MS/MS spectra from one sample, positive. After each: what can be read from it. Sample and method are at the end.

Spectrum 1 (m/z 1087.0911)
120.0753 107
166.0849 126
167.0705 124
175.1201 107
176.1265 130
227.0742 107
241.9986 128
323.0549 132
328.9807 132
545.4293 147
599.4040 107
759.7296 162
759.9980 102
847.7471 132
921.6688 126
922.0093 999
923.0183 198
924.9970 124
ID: Ion formula probably C48H31O30+. (p = 0.51). Eluted at 1.1 min.
Annotated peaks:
- 167.0705 = C9H11O3+
- 323.0549 = C18H11O6+
- 328.9807 = C4H9O17+

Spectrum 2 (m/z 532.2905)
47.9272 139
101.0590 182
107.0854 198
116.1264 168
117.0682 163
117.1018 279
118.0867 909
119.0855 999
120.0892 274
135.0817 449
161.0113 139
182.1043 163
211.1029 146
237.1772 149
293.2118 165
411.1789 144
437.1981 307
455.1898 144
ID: By mass alone: 119.0855 C9H11+, 118.0867 C5H12NO2+, 117.1018 C5H13N2O+, 107.0854 C8H11+. Eluted at 6.2 min.

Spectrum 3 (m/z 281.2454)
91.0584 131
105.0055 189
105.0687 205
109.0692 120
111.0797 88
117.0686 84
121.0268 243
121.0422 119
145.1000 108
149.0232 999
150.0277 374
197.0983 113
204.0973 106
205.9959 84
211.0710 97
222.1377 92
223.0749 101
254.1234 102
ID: Ion formula probably C18H33O2+. The call may need more than this one scan. Some main peaks are unassigned, so the spectrum may be mixed. Eluted at 6.9 min.

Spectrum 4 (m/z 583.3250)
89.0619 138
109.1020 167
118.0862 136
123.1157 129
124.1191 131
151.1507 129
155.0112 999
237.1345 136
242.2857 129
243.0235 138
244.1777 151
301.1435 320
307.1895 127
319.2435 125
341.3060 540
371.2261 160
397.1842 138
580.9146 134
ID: Ion formula probably C27H52O11P+. This ion alone may not settle the call. (p = 0.60). Eluted at 7.3 min.
Annotated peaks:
- 109.1020 = C8H13+
- 123.1157 = C9H15+
- 155.0112 = C3H8O5P+
- 237.1345 = C10H21O6+
- 301.1435 = C18H21O4+
- 307.1895 = C18H27O4+
- 319.2435 = C24H31+
- 341.3060 = C21H41O3+

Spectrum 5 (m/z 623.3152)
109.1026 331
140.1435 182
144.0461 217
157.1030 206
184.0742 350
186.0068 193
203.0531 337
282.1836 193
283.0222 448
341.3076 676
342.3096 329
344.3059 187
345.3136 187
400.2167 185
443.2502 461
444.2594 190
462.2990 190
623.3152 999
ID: Precursor loses C6H12O6 to 443.2502. By mass alone: 140.1435 C9H18N+. Eluted at 7.3 min.

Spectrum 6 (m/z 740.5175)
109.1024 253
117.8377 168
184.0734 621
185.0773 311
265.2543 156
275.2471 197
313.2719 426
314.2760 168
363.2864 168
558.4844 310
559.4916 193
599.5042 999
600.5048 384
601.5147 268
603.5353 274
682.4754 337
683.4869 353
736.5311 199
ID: Ion formula probably C41H75NO8P+. (p = 0.58). Eluted at 8.8 min.
Annotated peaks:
- 313.2719 = C19H37O3+
- 363.2864 = C23H39O3+
- 599.5042 = C39H67O4+ (C2H8NO4P lost)
- 601.5147 = C39H69O4+ (C2H6NO4P lost)
- 603.5353 = C39H71O4+ (C2H4NO4P lost)
- 682.4754 = C38H69NO7P+ (C3H6O lost)
- 683.4869 = C38H70NO7P+•

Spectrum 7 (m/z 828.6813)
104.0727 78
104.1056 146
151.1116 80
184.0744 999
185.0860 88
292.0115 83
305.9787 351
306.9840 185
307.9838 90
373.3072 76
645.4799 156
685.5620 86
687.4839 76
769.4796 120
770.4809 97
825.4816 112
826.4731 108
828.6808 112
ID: A weak lead: PC O-40:2, C48H94NO7P, [M+H]+. (p = 0.65). Eluted at 9.5 min.
Annotated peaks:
- 104.1056 = C5H14NO+
- 151.1116 = C10H15O+
- 373.3072 = C25H41O2+
- 645.4799 = C36H70O7P+ (C12H25N lost)
- 828.6808 = precursor

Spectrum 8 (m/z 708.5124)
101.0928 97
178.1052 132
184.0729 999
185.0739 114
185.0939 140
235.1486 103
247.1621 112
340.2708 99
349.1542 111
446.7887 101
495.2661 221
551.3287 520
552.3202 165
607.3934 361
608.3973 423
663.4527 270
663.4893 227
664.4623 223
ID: Precursor loses CH3NO to 663.4893, C2H7N to 663.4527. Eluted at 10.8 min.

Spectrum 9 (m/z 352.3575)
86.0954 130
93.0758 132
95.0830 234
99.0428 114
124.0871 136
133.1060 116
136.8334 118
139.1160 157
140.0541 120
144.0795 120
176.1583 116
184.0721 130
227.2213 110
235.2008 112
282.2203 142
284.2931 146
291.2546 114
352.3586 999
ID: Precursor loses C5H8 to 284.2931. By mass alone: 86.0954 C5H12N+. Eluted at 10.8 min.

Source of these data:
Mass spectrometer: maXis
Run type: medium control
Study: Bicarbonate and Pseudomonas 3D
Accession: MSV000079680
